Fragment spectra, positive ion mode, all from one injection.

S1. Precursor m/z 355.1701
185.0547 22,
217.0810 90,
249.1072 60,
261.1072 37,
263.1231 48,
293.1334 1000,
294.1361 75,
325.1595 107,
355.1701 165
Ion formula probably C12H24N6NaO5+. Estimated probability 0.67. RT 198 s.
Peaks: 249.1072 C8H14N6NaO2+; 263.1231 C9H16N6NaO2+ loss of C3H8O3; 293.1334 C10H18N6NaO3+ loss of C2H6O2; 325.1595 C11H22N6NaO4+ loss of CH2O; 355.1701 C12H24N6NaO5+ (precursor)
Chance of each structure for C12H24N6O5 [M+Na]+: COCN(COC)c1nc(NCO)nc(N(COC)COC)n1, p=20%; COCNc1nc(N(CO)COC)nc(N(COC)COC)n1, p=15%; something else, p=65%

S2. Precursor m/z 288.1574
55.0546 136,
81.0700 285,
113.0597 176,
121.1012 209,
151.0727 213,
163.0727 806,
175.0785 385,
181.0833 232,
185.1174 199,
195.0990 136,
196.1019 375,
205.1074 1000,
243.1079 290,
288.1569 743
Low-mass fragments fit 121.1012 C9H13+, 113.0597 C6H9O2+, 81.0700 C6H9+, 55.0546 C4H7+. RT 199 s.

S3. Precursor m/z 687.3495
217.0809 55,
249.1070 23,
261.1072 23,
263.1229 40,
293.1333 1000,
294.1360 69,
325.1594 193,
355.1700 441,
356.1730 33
Likely formula C12H24N6O5 ([2M+Na]+, ion C24H48N12NaO10+). Another ion of the same compound would help confirm this. Estimated probability 0.89. RT 200 s.
Peaks: 217.0809 C7H10N6NaO+

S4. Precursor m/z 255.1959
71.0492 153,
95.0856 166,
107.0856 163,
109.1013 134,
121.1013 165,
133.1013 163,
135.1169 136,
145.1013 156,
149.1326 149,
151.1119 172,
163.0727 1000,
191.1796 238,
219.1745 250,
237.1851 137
Likely formula C15H26O3 ([M+H]+, ion C15H27O3+). Estimated probability 0.82. RT 201 s.
Peaks: 71.0492 C4H7O+; 95.0856 C7H11+; 107.0856 C8H11+; 109.1013 C8H13+; 121.1013 C9H13+; 133.1013 C10H13+; 135.1169 C10H15+; 149.1326 C11H17+; 151.1119 C10H15O+; 191.1796 C14H23+ loss of CH2O2 + H2O; 219.1745 C15H23O+ loss of 2 H2O; 237.1851 C15H25O2+ loss of H2O

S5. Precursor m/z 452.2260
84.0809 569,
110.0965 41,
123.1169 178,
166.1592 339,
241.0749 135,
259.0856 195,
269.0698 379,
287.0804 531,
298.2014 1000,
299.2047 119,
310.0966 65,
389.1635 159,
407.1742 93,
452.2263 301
Low-mass fragments fit 166.1592 C11H20N+, 123.1169 C9H15+, 84.0809 C5H10N+. Often a marker: 84.0809 (lysine or pipecolate immonium); isomers are possible. RT 202 s.

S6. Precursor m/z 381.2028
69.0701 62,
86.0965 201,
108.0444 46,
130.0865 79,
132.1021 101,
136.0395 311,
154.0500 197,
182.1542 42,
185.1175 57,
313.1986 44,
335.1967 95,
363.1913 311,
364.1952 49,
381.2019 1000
Precursor loses H2O to 363.1913, CH2O2 to 335.1967. Ranked ion formulas (unconfirmed): C19H29N2O6+ 0.81. Top candidate: [M+H]+ of C19H28N2O6. Assuming C19H29N2O6+: peaks explained: 363.1913 C19H27N2O5+, 335.1967 C18H27N2O4+, 185.1175 C10H17O3+, 182.1542 C11H20NO+, 154.0500 C7H8NO3+, 136.0395 C7H6NO2+, 132.1021 C6H14NO2+, 130.0865 C6H12NO2+, 108.0444 C6H6NO+, 86.0965 C5H12N+, 69.0701 C5H9+. RT 202 s.

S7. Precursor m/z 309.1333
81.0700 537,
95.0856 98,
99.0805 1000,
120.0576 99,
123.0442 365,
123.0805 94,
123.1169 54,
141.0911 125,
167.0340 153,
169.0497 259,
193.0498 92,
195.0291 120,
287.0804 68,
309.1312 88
[M+H]+ of C16H20O6; best candidate, uncertain: 11-Hydroxycurvularin, CC1CCCC(O)CC(=O)c2c(O)cc(O)cc2CC(=O)O1. Estimated probability 0.67. RT 202 s.
Peaks: 81.0700 C6H9+; 95.0856 C7H11+; 99.0805 C6H11O+; 123.0442 C7H7O2+; 123.0805 C8H11O+; 123.1169 C9H15+; 141.0911 C8H13O2+; 167.0340 C8H7O4+; 169.0497 C8H9O4+; 193.0498 C10H9O4+; 195.0291 C9H7O5+; 309.1312 C16H21O6+ (precursor)
Chance of each structure for C16H20O6 [M+H]+: 11-Hydroxycurvularin, CC1CCCC(O)CC(=O)c2c(O)cc(O)cc2CC(=O)O1, p=67%; Curvulone C, CC1CCCC(CC(=O)c2c(O)cc(O)cc2CC(=O)O)O1, p=9%; Sumalactone D, CC(O)C1CCCCC(=O)c2c(O)cc(O)cc2CC(=O)O1, p=4%; something else, p=20%

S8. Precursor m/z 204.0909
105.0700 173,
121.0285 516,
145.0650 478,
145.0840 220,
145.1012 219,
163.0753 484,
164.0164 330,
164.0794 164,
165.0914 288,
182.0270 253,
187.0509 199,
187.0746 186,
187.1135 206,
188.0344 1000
No annotation. RT 205 s.

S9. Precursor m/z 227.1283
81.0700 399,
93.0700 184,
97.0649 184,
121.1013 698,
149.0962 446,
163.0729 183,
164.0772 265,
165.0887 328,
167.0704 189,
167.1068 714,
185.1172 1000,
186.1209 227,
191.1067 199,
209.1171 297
Precursor loses H2O to 209.1171, C2H2O to 185.1172, C2H4O2 to 167.1068, C6H10O4 to 81.0700. Low-mass fragments fit 167.1068 C10H15O2+, 149.0962 C10H13O+, 121.1013 C9H13+, 97.0649 C6H9O+, 93.0700 C7H9+, 81.0700 C6H9+. RT 205 s.

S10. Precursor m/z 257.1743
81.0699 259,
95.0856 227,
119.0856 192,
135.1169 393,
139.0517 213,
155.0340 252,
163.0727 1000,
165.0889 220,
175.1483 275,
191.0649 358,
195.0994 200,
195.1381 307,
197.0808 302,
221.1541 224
Ion formula probably C14H25O4+. A better scan would help confirm this. Estimated probability 0.81. RT 206 s.
Peaks: 81.0699 C6H9+; 95.0856 C7H11+; 119.0856 C9H11+; 135.1169 C10H15+; 175.1483 C13H19+ loss of CH6O4; 195.1381 C12H19O2+ loss of C2H6O2; 221.1541 C14H21O2+ loss of 2 H2O

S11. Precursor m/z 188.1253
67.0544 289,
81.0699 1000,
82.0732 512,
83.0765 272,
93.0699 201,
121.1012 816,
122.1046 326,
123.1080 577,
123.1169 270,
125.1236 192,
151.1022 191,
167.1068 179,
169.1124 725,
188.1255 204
Unknown. RT 206 s.

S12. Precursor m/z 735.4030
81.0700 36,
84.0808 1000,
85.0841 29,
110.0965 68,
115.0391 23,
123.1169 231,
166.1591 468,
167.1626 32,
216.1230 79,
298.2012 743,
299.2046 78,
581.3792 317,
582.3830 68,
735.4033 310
Low-mass fragments fit 166.1591 C11H20N+, 123.1169 C9H15+, 110.0965 C7H12N+, 84.0808 C5H10N+. Often a marker: 84.0808 (lysine or pipecolate immonium); isomers are possible. RT 206 s.

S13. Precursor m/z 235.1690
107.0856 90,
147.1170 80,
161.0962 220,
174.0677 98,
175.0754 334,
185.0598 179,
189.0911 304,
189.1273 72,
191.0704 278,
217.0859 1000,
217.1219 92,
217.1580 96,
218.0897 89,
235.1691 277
Composition C15H23O2+; not identified further. Much of the strong signal is not assigned to this ion. RT 207 s.

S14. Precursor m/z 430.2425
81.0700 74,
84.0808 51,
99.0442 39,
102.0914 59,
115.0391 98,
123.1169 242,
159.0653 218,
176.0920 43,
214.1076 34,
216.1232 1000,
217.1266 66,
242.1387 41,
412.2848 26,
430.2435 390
Likely COC(=O)CCC(=O)OCCN1C(C)(C)CC(OC(=O)CCC(=O)OC)CC1(C)C (C21H35NO8, [M+H]+). Likely class: Carboxylic acids and derivatives. Estimated probability 0.78. RT 208 s.
Peaks: 81.0700 C6H9+; 84.0808 C5H10N+ tetrahydropyridinium (piperidine type); 102.0914 C5H12NO+; 115.0391 C5H7O3+ (*C(=O)CCC(=O)OC); 123.1169 C9H15+; 159.0653 C7H11O4+ (*CCOC(=O)CCC(=O)OC); 176.0920 C7H14NO4+; 216.1232 C10H18NO4+; 242.1387 C12H20NO4+; 430.2435 C21H36NO8+ (precursor)
Chance of each structure for C21H35NO8 [M+H]+: COC(=O)CCC(=O)OCCN1C(C)(C)CC(OC(=O)CCC(=O)OC)CC1(C)C, p=78%; something else, p=22%

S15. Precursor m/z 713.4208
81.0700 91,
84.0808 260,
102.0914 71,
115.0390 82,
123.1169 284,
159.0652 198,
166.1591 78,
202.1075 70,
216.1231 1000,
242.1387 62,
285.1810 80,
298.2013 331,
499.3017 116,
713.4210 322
Ion formula probably C36H61N2O12+. Estimated probability 0.67. RT 208 s.
Peaks: 81.0700 C6H9+; 84.0808 C5H10N+; 102.0914 C5H12NO+; 115.0390 C5H7O3+; 123.1169 C9H15+; 159.0652 C7H11O4+; 166.1591 C11H20N+; 202.1075 C9H16NO4+; 216.1231 C10H18NO4+; 242.1387 C12H20NO4+; 285.1810 C14H25N2O4+; 298.2013 C16H28NO4+; 499.3017 C25H43N2O8+; 713.4210 C36H61N2O12+ (precursor)

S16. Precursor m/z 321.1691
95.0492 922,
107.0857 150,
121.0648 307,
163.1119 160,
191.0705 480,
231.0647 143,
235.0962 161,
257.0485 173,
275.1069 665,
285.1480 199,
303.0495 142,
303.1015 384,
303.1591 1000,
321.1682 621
Ion formula probably C18H25O5+. Estimated probability 0.82. RT 208 s.
Peaks: 95.0492 C6H7O+; 107.0857 C8H11+; 121.0648 C8H9O+; 163.1119 C11H15O+; 191.0705 C11H11O3+; 235.0962 C13H15O4+ loss of C5H10O; 285.1480 C18H21O3+ loss of 2 H2O; 303.1591 C18H23O4+ loss of H2O; 321.1682 C18H25O5+ (precursor)

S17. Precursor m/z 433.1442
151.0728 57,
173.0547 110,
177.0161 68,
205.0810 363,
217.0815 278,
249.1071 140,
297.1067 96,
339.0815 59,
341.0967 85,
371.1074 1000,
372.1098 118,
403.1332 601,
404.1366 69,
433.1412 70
Precursor loses CH2O to 403.1332. RT 209 s.

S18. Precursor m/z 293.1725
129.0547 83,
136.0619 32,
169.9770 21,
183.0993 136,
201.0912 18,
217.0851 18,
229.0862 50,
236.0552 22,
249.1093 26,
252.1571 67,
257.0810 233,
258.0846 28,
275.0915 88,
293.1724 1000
Composition C15H26NaO4+; not identified further. Another ion of the same compound would help confirm this. RT 209 s.

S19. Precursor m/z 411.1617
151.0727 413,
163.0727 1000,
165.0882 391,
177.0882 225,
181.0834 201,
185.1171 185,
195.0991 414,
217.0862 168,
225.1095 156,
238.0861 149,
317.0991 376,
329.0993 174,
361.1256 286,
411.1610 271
Unknown. RT 210 s.

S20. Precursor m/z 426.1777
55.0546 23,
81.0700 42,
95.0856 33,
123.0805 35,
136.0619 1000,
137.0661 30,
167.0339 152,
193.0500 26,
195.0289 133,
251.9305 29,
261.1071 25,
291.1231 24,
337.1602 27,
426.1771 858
Likely formula C21H23N5O5 ([M+H]+, ion C21H24N5O5+). Estimated probability 0.88. RT 211 s.
Peaks: 81.0700 C6H9+; 136.0619 C5H6N5+; 167.0339 C8H7O4+; 195.0289 C9H7O5+; 426.1771 C21H24N5O5+ (precursor)
Chance of each structure for C21H23N5O5 [M+H]+: CC1CCCC(n2cnc3c(N)ncnc32)CC(=O)c2c(O)cc(O)cc2CC(=O)O1 (in silico), p=17%; something else, p=83%

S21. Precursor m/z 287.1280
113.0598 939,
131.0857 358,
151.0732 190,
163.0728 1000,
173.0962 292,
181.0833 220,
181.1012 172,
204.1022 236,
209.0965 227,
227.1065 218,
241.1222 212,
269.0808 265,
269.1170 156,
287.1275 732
Composition C17H19O4+; not identified further. Estimated probability 0.98. RT 211 s.
Peaks: 113.0598 C6H9O2+; 131.0857 C10H11+; 173.0962 C12H13O+; 181.1012 C14H13+; 209.0965 C15H13O+ loss of C2H6O3; 227.1065 C15H15O2+ loss of C2H4O2; 241.1222 C16H17O2+ loss of CH2O2; 269.1170 C17H17O3+ loss of H2O; 287.1275 C17H19O4+ (precursor)

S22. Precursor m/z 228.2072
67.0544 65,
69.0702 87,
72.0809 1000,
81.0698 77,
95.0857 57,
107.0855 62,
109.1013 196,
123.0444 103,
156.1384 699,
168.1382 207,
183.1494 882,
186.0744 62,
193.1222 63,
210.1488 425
Composition C12H26N3O+; not identified further. A better scan would help confirm this. Estimated probability 0.94. RT 211 s.
Peaks: 67.0544 C5H7+; 69.0702 C5H9+; 72.0809 C4H10N+; 81.0698 C6H9+; 95.0857 C7H11+; 107.0855 C8H11+; 109.1013 C8H13+; 156.1384 C9H18NO+ loss of C3H8N2; 168.1382 C10H18NO+ loss of C2H8N2; 183.1494 C10H19N2O+ loss of C2H7N

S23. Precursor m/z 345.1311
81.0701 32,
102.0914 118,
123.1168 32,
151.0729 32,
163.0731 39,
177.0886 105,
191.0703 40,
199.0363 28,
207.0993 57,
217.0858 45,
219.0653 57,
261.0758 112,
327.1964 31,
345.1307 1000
Ion formula probably C17H22NaO6+. Estimated probability 0.83. RT 211 s.
Peaks: 81.0701 C6H9+; 123.1168 C9H15+; 151.0729 C7H12NaO2+; 163.0731 C8H12NaO2+; 177.0886 C9H14NaO2+; 191.0703 C11H11O3+; 199.0363 C10H8NaO3+; 207.0993 C10H16NaO3+; 217.0858 C13H13O3+; 219.0653 C12H11O4+; 261.0758 C14H13O5+ loss of C3H9NaO; 345.1307 C17H22NaO6+ (precursor)

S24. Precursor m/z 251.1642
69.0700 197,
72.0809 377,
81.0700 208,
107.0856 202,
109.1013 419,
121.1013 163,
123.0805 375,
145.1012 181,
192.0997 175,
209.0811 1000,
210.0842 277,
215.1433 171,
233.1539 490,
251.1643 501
Likely formula C15H22O3 ([M+H]+, ion C15H23O3+). Estimated probability 0.92. RT 212 s.
Peaks: 69.0700 C5H9+; 81.0700 C6H9+; 107.0856 C8H11+; 109.1013 C8H13+; 121.1013 C9H13+; 123.0805 C8H11O+; 145.1012 C11H13+; 215.1433 C15H19O+ loss of 2 H2O; 233.1539 C15H21O2+ loss of H2O; 251.1643 C15H23O3+ (precursor)
Chance of each structure for C15H22O3 [M+H]+: CC1=CC(=O)C(=C(C)C)CC2OC1CCC2(C)O, p=5%; Cladosacid, CC(=CC(=O)O)CCC1C(C)=CC(=O)CC1(C)C, p=4%; Dioxosarcoguaiacol, (rel)-, CC1CCC2=C1C=C1C(C)(C)OOC1(O)CC2C, p=4%; something else, p=87%

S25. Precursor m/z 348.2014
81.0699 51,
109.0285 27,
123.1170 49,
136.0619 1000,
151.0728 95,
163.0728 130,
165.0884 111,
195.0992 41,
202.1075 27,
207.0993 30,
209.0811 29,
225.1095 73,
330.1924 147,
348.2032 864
Low-mass fragments fit 136.0619 C5H6N5+, 81.0699 C6H9+. Often a marker: 136.0619 (protonated adenine); isomers are possible. RT 212 s.

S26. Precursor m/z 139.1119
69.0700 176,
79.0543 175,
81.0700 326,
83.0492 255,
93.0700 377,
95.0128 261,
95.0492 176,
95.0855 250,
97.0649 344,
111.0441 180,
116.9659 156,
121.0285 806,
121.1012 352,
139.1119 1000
Likely formula C9H14O ([M+H]+, ion C9H15O+). Estimated probability 0.91. RT 213 s.
Peaks: 69.0700 C5H9+ loss of C4H6O; 79.0543 C6H7+ loss of C3H8O; 81.0700 C6H9+ loss of C3H6O; 83.0492 C5H7O+ loss of C4H8; 93.0700 C7H9+ loss of C2H6O; 95.0492 C6H7O+ loss of C3H8; 95.0855 C7H11+ loss of C2H4O; 97.0649 C6H9O+ loss of C3H6; 121.1012 C9H13+ loss of H2O; 139.1119 C9H15O+ (precursor)

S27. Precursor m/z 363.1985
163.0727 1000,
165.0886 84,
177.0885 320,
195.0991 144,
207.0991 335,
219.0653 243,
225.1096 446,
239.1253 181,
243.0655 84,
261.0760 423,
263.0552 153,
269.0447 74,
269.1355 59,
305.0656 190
Likely formula C13H26N6O6 ([M+H]+, ion C13H27N6O6+). RT 213 s.

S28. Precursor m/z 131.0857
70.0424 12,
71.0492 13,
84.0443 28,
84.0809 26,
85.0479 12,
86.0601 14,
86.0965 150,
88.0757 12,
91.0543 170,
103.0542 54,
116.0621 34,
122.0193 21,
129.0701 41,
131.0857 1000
Precursor loses C2H4 to 103.0542. Low-mass fragments fit 129.0701 C10H9+, 103.0542 C8H7+, 91.0543 C7H7+. Often a marker: 91.0543 (benzyl or tropylium); isomers are possible. RT 213 s.

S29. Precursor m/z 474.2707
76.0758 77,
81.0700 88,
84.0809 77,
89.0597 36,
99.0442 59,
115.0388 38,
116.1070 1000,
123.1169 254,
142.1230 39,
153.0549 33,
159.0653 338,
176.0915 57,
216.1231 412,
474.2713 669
Ion formula probably C23H40NO9+. Estimated probability 0.51. RT 214 s.
Peaks: 76.0758 C3H10NO+; 81.0700 C6H9+; 84.0809 C5H10N+; 99.0442 C5H7O2+; 116.1070 C6H14NO+; 123.1169 C9H15+; 159.0653 C7H11O4+; 176.0915 C7H14NO4+; 216.1231 C10H18NO4+; 474.2713 C23H40NO9+ (precursor)

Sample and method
Species: Alternaria
Instrument: Q Exactive
This injection: time: 3 weeks; extract: ethyl acetate; method: C18 reverse phase, positive ESI, Q Exactive; material: fungal culture extract
Data set: Chemical and Genetic Fungal Diversity
